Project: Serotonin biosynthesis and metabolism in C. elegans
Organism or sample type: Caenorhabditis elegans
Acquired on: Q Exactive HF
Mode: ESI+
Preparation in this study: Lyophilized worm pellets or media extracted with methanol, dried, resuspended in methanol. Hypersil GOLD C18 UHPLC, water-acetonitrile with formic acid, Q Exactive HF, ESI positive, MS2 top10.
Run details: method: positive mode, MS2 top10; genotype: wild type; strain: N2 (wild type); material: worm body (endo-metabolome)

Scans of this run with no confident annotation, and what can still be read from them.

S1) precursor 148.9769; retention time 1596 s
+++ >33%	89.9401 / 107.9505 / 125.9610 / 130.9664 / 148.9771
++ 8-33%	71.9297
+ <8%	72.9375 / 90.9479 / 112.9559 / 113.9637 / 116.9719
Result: Likely inorganic or metal-containing ion.

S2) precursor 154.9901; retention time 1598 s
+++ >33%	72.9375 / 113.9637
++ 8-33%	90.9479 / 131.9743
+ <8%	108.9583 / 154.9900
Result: Likely inorganic or metal-containing ion.

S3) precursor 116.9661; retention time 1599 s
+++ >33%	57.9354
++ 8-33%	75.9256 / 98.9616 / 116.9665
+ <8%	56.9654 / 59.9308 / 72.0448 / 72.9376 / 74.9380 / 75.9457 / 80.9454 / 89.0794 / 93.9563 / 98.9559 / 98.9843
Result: Likely inorganic or metal-containing ion.

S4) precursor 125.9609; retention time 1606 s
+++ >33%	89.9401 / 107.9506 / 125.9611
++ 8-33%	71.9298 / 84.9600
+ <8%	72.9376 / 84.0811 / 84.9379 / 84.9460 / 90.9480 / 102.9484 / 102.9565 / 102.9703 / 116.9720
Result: Likely inorganic or metal-containing ion.

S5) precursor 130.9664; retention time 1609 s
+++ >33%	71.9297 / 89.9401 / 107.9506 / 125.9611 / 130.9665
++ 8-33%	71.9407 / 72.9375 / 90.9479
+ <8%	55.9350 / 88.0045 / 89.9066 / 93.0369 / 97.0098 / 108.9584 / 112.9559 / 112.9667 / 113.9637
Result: Likely inorganic or metal-containing ion.

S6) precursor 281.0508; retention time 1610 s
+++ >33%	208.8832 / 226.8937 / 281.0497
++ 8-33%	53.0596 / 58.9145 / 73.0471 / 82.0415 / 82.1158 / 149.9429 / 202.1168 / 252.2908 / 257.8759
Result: Likely inorganic or metal-containing ion.

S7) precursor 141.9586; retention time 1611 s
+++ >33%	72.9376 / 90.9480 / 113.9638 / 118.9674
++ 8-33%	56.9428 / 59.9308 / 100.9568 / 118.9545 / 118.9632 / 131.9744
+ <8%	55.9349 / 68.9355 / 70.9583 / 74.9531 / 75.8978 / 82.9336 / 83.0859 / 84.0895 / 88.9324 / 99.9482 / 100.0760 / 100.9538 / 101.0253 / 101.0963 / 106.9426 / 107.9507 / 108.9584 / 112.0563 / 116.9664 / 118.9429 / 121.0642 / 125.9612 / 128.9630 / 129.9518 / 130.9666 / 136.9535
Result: Likely inorganic or metal-containing ion.

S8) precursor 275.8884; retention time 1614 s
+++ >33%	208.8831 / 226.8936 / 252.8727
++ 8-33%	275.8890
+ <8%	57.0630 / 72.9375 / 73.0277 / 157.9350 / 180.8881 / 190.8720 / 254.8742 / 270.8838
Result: Likely inorganic or metal-containing ion.

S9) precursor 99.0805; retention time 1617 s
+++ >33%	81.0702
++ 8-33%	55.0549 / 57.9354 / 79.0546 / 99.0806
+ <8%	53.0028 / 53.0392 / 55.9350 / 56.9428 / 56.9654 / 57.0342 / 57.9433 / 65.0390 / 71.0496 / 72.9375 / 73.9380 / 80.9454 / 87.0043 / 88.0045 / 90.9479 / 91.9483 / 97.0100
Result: Likely formula C6H10O ([M+H]+, ion C6H11O+).
Peaks:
- 99.0806 precursor
- 81.0702 C6H9+ (H2O lost)
- 57.0342 C3H5O+ (C3H6 lost)
- 55.0549 C4H7+ (C2H4O lost)
- 53.0392 C4H5+ (C2H6O lost)

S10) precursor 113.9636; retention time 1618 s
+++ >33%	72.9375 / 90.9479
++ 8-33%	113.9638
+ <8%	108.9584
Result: Reads as iron adduct ion (FeC2H4NO+).

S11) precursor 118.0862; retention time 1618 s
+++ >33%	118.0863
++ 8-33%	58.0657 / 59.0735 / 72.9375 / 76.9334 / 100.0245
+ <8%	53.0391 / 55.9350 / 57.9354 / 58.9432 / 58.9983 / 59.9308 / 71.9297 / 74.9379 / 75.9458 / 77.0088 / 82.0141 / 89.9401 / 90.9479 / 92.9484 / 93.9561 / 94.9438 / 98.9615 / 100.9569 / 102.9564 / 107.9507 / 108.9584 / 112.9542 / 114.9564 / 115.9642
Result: Ion formula C5H12NO2+; adduct and structure open.
